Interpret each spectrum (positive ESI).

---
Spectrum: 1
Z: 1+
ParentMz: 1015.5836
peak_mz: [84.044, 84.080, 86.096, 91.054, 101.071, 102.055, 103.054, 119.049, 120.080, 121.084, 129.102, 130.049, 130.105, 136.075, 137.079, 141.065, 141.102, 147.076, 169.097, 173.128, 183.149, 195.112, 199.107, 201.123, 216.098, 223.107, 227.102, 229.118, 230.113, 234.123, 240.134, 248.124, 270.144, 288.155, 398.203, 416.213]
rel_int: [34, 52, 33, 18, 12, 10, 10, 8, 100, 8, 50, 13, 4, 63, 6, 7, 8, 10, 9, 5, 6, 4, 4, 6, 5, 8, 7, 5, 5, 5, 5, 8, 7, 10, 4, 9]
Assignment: Low-mass fragments fit 173.128 C8H17N2O2+, 169.097 C8H13N2O2+, 147.076 C5H11N2O3+, 141.102 C7H13N2O+, 141.065 C6H9N2O2+, 136.075 C8H10NO+, 130.049 C5H8NO3+, 129.102 C6H13N2O+, 120.080 C8H10N+, 103.054 C8H7+, 102.055 C4H8NO2+, 101.071 C4H9N2O+, 91.054 C7H7+, 86.096 C5H12N+, 84.080 C5H10N+, 84.044 C4H6NO+. Possible markers: 136.075 (tyrosine immonium), 120.080 (phenylalanine immonium), 91.054 (benzyl or tropylium). Formula: undetermined. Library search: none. The spectrum may be mixed. tR 491 s. Energy setting: 35.

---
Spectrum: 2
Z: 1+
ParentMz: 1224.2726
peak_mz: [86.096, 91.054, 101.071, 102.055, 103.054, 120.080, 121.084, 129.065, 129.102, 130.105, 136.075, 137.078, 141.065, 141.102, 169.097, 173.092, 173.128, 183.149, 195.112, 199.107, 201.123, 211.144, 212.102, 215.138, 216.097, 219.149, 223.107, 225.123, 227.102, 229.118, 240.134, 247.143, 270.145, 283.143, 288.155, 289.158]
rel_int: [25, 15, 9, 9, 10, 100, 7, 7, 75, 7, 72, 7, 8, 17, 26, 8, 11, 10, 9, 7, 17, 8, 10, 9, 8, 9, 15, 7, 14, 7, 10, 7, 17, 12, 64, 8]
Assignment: Low-mass fragments fit 173.128 C8H17N2O2+, 173.092 C7H13N2O3+, 169.097 C8H13N2O2+, 141.102 C7H13N2O+, 141.065 C6H9N2O2+, 136.075 C8H10NO+, 129.102 C6H13N2O+, 129.065 C5H9N2O2+, 120.080 C8H10N+, 103.054 C8H7+, 102.055 C4H8NO2+, 101.071 C4H9N2O+, 91.054 C7H7+, 86.096 C5H12N+. Possible markers: 136.075 (tyrosine immonium), 120.080 (phenylalanine immonium), 91.054 (benzyl or tropylium). Formula: undetermined. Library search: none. tR 492 s. Energy setting: 35.

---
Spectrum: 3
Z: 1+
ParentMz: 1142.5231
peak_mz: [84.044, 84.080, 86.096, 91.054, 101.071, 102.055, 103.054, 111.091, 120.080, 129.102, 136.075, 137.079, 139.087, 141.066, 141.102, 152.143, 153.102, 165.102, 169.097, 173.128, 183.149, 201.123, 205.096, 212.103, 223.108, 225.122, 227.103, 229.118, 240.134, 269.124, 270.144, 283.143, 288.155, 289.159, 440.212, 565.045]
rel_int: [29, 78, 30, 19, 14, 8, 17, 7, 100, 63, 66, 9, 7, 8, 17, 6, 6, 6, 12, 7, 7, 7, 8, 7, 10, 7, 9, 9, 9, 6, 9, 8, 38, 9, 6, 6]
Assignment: Low-mass fragments fit 173.128 C8H17N2O2+, 169.097 C8H13N2O2+, 165.102 C9H13N2O+, 153.102 C8H13N2O+, 152.143 C10H18N+, 141.102 C7H13N2O+, 141.066 C6H9N2O2+, 139.087 C7H11N2O+, 136.075 C8H10NO+, 129.102 C6H13N2O+, 120.080 C8H10N+, 111.091 C6H11N2+, 103.054 C8H7+, 102.055 C4H8NO2+, 101.071 C4H9N2O+, 91.054 C7H7+, 86.096 C5H12N+, 84.080 C5H10N+, 84.044 C4H6NO+. Possible markers: 136.075 (tyrosine immonium), 120.080 (phenylalanine immonium), 91.054 (benzyl or tropylium). Formula: undetermined. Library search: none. The spectrum may be mixed. tR 489 s. Energy setting: 35.

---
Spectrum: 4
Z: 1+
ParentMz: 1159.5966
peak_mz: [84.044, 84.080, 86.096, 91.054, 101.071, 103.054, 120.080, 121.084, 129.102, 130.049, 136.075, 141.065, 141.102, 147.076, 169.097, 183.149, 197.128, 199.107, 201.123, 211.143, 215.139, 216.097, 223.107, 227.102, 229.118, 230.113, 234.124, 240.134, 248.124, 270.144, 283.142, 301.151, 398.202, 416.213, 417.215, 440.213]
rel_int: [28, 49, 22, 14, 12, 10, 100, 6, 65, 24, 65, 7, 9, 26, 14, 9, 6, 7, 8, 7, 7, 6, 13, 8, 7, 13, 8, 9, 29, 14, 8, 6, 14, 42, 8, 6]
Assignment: Low-mass fragments fit 169.097 C8H13N2O2+, 147.076 C5H11N2O3+, 141.102 C7H13N2O+, 141.065 C6H9N2O2+, 136.075 C8H10NO+, 130.049 C5H8NO3+, 129.102 C6H13N2O+, 120.080 C8H10N+, 103.054 C8H7+, 101.071 C4H9N2O+, 91.054 C7H7+, 86.096 C5H12N+, 84.080 C5H10N+, 84.044 C4H6NO+. Possible markers: 136.075 (tyrosine immonium), 120.080 (phenylalanine immonium), 86.096 (leucine or isoleucine immonium). Formula: undetermined. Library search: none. The spectrum may be mixed. tR 492 s. Energy setting: 35.

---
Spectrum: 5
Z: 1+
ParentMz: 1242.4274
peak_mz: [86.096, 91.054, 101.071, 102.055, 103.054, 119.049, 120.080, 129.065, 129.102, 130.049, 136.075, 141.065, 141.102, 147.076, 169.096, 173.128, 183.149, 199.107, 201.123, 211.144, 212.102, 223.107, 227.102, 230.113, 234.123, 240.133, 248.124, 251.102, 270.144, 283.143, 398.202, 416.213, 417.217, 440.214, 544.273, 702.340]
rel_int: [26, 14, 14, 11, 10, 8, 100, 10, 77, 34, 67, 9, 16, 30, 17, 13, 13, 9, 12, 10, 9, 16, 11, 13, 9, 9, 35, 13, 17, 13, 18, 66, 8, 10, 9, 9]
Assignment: Low-mass fragments fit 173.128 C8H17N2O2+, 169.096 C8H13N2O2+, 147.076 C5H11N2O3+, 141.102 C7H13N2O+, 141.065 C6H9N2O2+, 136.075 C8H10NO+, 130.049 C5H8NO3+, 129.102 C6H13N2O+, 129.065 C5H9N2O2+, 120.080 C8H10N+, 103.054 C8H7+, 102.055 C4H8NO2+, 101.071 C4H9N2O+, 91.054 C7H7+, 86.096 C5H12N+. Possible markers: 136.075 (tyrosine immonium), 120.080 (phenylalanine immonium), 86.096 (leucine or isoleucine immonium). Formula: undetermined. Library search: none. The spectrum may be mixed. tR 490 s. Energy setting: 35.

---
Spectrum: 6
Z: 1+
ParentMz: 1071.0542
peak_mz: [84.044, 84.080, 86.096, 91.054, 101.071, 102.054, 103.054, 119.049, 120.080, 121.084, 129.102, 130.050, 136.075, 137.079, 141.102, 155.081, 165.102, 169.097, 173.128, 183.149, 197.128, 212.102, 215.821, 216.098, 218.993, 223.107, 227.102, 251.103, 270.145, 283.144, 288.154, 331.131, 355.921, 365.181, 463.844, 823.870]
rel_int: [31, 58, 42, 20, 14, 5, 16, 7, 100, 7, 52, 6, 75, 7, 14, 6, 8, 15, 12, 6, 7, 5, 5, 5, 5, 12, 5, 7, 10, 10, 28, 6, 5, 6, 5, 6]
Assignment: Low-mass fragments fit 173.128 C8H17N2O2+, 169.097 C8H13N2O2+, 155.081 C7H11N2O2+, 141.102 C7H13N2O+, 136.075 C8H10NO+, 130.050 C5H8NO3+, 129.102 C6H13N2O+, 120.080 C8H10N+, 103.054 C8H7+, 101.071 C4H9N2O+, 91.054 C7H7+, 86.096 C5H12N+, 84.080 C5H10N+, 84.044 C4H6NO+. Possible markers: 136.075 (tyrosine immonium), 120.080 (phenylalanine immonium), 91.054 (benzyl or tropylium). Formula: undetermined. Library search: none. The spectrum may be mixed. tR 489 s. Energy setting: 35.

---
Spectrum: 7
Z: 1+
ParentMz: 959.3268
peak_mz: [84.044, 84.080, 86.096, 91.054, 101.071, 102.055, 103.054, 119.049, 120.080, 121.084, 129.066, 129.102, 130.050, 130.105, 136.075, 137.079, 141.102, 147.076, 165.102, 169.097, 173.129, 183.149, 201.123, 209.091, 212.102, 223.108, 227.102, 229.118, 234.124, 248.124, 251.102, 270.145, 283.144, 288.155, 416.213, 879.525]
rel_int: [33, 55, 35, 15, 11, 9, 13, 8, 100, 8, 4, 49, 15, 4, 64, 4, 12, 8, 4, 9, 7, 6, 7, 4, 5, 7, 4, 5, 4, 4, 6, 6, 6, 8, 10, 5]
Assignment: Low-mass fragments fit 169.097 C8H13N2O2+, 147.076 C5H11N2O3+, 141.102 C7H13N2O+, 136.075 C8H10NO+, 130.050 C5H8NO3+, 129.102 C6H13N2O+, 120.080 C8H10N+, 103.054 C8H7+, 102.055 C4H8NO2+, 101.071 C4H9N2O+, 91.054 C7H7+, 86.096 C5H12N+, 84.080 C5H10N+, 84.044 C4H6NO+. Possible markers: 136.075 (tyrosine immonium), 120.080 (phenylalanine immonium), 86.096 (leucine or isoleucine immonium). Formula: undetermined. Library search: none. The spectrum may be mixed. tR 488 s. Energy setting: 35.

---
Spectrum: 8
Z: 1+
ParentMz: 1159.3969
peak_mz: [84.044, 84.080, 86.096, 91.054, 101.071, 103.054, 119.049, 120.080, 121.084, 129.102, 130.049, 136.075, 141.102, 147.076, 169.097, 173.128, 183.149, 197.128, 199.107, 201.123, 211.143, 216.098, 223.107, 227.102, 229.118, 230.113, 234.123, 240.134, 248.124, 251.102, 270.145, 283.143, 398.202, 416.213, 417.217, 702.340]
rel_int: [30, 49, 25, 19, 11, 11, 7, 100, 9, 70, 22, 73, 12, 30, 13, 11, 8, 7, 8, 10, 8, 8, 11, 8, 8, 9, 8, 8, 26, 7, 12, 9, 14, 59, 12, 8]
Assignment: Low-mass fragments fit 173.128 C8H17N2O2+, 169.097 C8H13N2O2+, 147.076 C5H11N2O3+, 141.102 C7H13N2O+, 136.075 C8H10NO+, 130.049 C5H8NO3+, 129.102 C6H13N2O+, 120.080 C8H10N+, 103.054 C8H7+, 101.071 C4H9N2O+, 91.054 C7H7+, 86.096 C5H12N+, 84.080 C5H10N+, 84.044 C4H6NO+. Possible markers: 136.075 (tyrosine immonium), 120.080 (phenylalanine immonium), 91.054 (benzyl or tropylium). Formula: undetermined. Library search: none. The spectrum may be mixed. tR 489 s. Energy setting: 35.

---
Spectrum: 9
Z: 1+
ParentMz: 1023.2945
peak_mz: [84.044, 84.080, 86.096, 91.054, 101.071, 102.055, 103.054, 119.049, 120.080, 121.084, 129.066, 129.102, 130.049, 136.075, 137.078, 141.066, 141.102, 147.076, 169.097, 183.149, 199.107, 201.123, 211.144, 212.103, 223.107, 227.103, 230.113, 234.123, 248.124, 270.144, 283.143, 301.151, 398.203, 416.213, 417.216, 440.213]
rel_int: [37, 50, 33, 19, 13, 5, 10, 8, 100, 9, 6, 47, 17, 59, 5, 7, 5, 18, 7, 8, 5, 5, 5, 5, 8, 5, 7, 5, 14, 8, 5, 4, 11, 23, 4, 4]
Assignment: Low-mass fragments fit 169.097 C8H13N2O2+, 147.076 C5H11N2O3+, 141.102 C7H13N2O+, 141.066 C6H9N2O2+, 136.075 C8H10NO+, 130.049 C5H8NO3+, 129.102 C6H13N2O+, 129.066 C5H9N2O2+, 120.080 C8H10N+, 103.054 C8H7+, 101.071 C4H9N2O+, 91.054 C7H7+, 86.096 C5H12N+, 84.080 C5H10N+, 84.044 C4H6NO+. Possible markers: 136.075 (tyrosine immonium), 120.080 (phenylalanine immonium), 91.054 (benzyl or tropylium). Formula: undetermined. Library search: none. The spectrum may be mixed. tR 488 s. Energy setting: 35.

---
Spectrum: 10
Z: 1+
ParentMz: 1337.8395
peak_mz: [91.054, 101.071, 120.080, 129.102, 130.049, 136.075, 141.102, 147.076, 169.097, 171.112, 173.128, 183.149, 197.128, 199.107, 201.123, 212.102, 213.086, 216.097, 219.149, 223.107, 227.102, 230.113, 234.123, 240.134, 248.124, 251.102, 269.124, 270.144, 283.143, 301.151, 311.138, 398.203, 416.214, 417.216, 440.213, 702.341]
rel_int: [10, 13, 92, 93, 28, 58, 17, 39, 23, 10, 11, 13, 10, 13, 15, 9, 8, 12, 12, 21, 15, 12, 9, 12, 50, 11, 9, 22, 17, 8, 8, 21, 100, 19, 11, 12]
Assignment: Low-mass fragments fit 173.128 C8H17N2O2+, 171.112 C8H15N2O2+, 169.097 C8H13N2O2+, 147.076 C5H11N2O3+, 141.102 C7H13N2O+, 136.075 C8H10NO+, 130.049 C5H8NO3+, 129.102 C6H13N2O+, 120.080 C8H10N+, 101.071 C4H9N2O+, 91.054 C7H7+. Possible markers: 136.075 (tyrosine immonium), 120.080 (phenylalanine immonium). Formula: undetermined. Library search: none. The spectrum may be mixed. tR 488 s. Energy setting: 35.

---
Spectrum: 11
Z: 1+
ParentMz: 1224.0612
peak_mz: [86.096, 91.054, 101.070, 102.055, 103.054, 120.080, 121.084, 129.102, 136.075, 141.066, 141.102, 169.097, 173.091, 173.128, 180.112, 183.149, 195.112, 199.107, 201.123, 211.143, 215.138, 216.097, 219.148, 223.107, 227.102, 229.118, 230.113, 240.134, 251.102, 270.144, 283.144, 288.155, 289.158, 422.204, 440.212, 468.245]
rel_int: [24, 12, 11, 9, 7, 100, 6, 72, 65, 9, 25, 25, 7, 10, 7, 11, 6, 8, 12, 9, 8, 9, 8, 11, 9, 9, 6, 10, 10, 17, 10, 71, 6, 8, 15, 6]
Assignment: Low-mass fragments fit 173.128 C8H17N2O2+, 173.091 C7H13N2O3+, 169.097 C8H13N2O2+, 141.102 C7H13N2O+, 141.066 C6H9N2O2+, 136.075 C8H10NO+, 129.102 C6H13N2O+, 120.080 C8H10N+, 103.054 C8H7+, 102.055 C4H8NO2+, 101.070 C4H9N2O+, 91.054 C7H7+, 86.096 C5H12N+. Possible markers: 136.075 (tyrosine immonium), 120.080 (phenylalanine immonium), 86.096 (leucine or isoleucine immonium). Formula: undetermined. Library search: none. The spectrum may be mixed. tR 489 s. Energy setting: 35.

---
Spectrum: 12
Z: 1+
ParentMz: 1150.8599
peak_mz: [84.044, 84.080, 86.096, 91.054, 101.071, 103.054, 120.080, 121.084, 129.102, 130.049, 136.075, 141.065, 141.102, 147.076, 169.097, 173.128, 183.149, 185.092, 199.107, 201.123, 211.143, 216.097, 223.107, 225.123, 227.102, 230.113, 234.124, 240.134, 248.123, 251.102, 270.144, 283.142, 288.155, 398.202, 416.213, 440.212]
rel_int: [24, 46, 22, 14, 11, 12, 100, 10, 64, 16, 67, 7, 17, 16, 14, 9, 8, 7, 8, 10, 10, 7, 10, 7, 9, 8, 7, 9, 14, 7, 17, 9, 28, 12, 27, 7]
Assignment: Likely multiply charged ion. Another ion of the same compound would help confirm this. The spectrum may be mixed. tR 490 s. Energy setting: 35.

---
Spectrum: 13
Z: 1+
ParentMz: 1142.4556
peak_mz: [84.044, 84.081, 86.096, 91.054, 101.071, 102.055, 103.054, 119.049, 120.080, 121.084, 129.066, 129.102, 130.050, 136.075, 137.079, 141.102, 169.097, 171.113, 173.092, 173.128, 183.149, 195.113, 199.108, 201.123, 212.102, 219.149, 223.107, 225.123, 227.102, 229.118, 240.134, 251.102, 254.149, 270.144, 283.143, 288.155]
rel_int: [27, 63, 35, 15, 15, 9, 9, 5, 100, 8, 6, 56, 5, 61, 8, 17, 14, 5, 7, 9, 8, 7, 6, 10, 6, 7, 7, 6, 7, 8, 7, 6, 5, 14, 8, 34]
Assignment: Low-mass fragments fit 173.128 C8H17N2O2+, 173.092 C7H13N2O3+, 171.113 C8H15N2O2+, 169.097 C8H13N2O2+, 141.102 C7H13N2O+, 136.075 C8H10NO+, 130.050 C5H8NO3+, 129.102 C6H13N2O+, 129.066 C5H9N2O2+, 120.080 C8H10N+, 103.054 C8H7+, 102.055 C4H8NO2+, 101.071 C4H9N2O+, 91.054 C7H7+, 86.096 C5H12N+, 84.081 C5H10N+, 84.044 C4H6NO+. Possible markers: 136.075 (tyrosine immonium), 120.080 (phenylalanine immonium), 91.054 (benzyl or tropylium). Formula: undetermined. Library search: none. The spectrum may be mixed. tR 488 s. Energy setting: 35.

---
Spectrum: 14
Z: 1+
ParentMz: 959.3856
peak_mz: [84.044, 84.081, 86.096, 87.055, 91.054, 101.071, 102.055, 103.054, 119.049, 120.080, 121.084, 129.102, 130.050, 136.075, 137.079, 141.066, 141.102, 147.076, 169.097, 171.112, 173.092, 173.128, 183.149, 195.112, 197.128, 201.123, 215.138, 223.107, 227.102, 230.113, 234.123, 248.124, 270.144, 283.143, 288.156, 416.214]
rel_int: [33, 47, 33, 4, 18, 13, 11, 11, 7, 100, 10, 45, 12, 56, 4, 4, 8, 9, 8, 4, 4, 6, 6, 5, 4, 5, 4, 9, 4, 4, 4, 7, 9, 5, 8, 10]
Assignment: Low-mass fragments fit 173.128 C8H17N2O2+, 169.097 C8H13N2O2+, 147.076 C5H11N2O3+, 141.102 C7H13N2O+, 136.075 C8H10NO+, 130.050 C5H8NO3+, 129.102 C6H13N2O+, 120.080 C8H10N+, 103.054 C8H7+, 102.055 C4H8NO2+, 101.071 C4H9N2O+, 91.054 C7H7+, 86.096 C5H12N+, 84.081 C5H10N+, 84.044 C4H6NO+. Possible markers: 136.075 (tyrosine immonium), 120.080 (phenylalanine immonium), 91.054 (benzyl or tropylium). Formula: undetermined. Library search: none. The spectrum may be mixed. tR 491 s. Energy setting: 35.

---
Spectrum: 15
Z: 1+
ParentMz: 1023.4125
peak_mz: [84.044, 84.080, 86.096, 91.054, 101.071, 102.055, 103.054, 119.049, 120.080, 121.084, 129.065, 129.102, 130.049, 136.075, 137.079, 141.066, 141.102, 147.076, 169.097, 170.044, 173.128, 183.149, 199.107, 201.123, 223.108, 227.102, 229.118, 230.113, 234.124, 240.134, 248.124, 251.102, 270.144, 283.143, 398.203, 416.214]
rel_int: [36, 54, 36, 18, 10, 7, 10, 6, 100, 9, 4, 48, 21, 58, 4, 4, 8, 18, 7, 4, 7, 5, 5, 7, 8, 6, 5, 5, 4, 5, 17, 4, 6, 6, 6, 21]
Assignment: Low-mass fragments fit 173.128 C8H17N2O2+, 169.097 C8H13N2O2+, 147.076 C5H11N2O3+, 141.102 C7H13N2O+, 136.075 C8H10NO+, 130.049 C5H8NO3+, 129.102 C6H13N2O+, 120.080 C8H10N+, 103.054 C8H7+, 102.055 C4H8NO2+, 101.071 C4H9N2O+, 91.054 C7H7+, 86.096 C5H12N+, 84.080 C5H10N+, 84.044 C4H6NO+. Possible markers: 136.075 (tyrosine immonium), 120.080 (phenylalanine immonium), 91.054 (benzyl or tropylium). Formula: undetermined. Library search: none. The spectrum may be mixed. tR 492 s. Energy setting: 35.

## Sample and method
Organism: Homo sapiens
Instrument: Thermo Orbitrap Fusion Lumos Tribrid
Run details: treatment: CD19 CAR T cell therapy; clinical group: leukemia, short-term responder to CD19 CAR T therapy; method: reversed-phase positive; material: bone marrow serum; time: day 28 after CAR T infusion; outcome: Short term responders
Dataset: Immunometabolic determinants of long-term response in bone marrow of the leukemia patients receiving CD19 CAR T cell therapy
